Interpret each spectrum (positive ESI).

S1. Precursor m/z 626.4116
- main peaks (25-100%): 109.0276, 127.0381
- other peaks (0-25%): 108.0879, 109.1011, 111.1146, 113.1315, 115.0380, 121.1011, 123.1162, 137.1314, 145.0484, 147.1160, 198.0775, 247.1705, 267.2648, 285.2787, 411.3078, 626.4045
Tentative composition C30H60NO12+. It comes off at 826 s.
Peaks: m/z 109.0276 C6H5O2+; m/z 109.1011 C8H13+; m/z 113.1315 C8H17+; m/z 123.1162 C9H15+; m/z 127.0381 C6H7O3+; m/z 137.1314 C10H17+; m/z 145.0484 C6H9O4+; m/z 147.1160 C11H15+; m/z 285.2787 C18H37O2+; m/z 626.4045 C30H60NO12+ precursor
Chance of each structure for C30H56O12 [M+NH4]+: CCCCCCCCCCCCCCCCCC(=O)OC1(CO)OC(COC2OC(CO)C(O)C(O)C2O)C(O)C1O, p=11%; CCCCCCCCCCCCCCCCCC(=O)OCC1OC(OC2(CO)OC(CO)C(O)C2O)C(O)C(O)C1O, p=10%; CCCCCCCCCCCCCCCCCC(=O)OCC1(OC2OC(CO)C(O)C(O)C2O)OC(CO)C(O)C1O, p=7%; CCCCCCCCCCCCCCCCCC(=O)OC1C(OC2(CO)OC(CO)C(O)C2O)OC(CO)C(O)C1O, p=7%; CCCCCCCCCCCCCCCCCC(=O)OCC1OC(CO)(OC2OC(CO)C(O)C(O)C2O)C(O)C1O, p=3%; not listed, p=62%

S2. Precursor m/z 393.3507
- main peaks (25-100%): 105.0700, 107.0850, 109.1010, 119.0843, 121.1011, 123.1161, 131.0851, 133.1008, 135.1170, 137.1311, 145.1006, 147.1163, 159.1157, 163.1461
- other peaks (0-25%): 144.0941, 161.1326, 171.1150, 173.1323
Tentative composition C29H45+. It comes off at 826 s.
Peaks: m/z 105.0700 C8H9+; m/z 107.0850 C8H11+; m/z 109.1010 C8H13+; m/z 119.0843 C9H11+; m/z 123.1161 C9H15+; m/z 131.0851 C10H11+; m/z 135.1170 C10H15+; m/z 137.1311 C10H17+; m/z 145.1006 C11H13+; m/z 147.1163 C11H15+; m/z 159.1157 C12H15+; m/z 161.1326 C12H17+; m/z 163.1461 C12H19+; m/z 171.1150 C13H15+; m/z 173.1323 C13H17+

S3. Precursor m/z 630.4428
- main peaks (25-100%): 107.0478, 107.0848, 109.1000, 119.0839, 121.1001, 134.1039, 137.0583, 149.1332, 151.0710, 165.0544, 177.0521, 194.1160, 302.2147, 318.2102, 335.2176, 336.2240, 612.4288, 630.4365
Mass differences fit H2O to 612.4288. Fragments with one fitting formula: 149.1332 C11H17+. No confident formula. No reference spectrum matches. It comes off at 828 s.

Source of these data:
Organism: Oldenlandia diffusa
Acquired on: 6545 Q-TOF LC/MS
Preparation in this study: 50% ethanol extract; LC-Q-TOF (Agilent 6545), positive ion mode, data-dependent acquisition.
Extract: 50% ethanol
Material: herbal medicine (traditional Chinese medicine) extract
Dataset: TCM BHSSC 50% EtOH extract Positive ion data
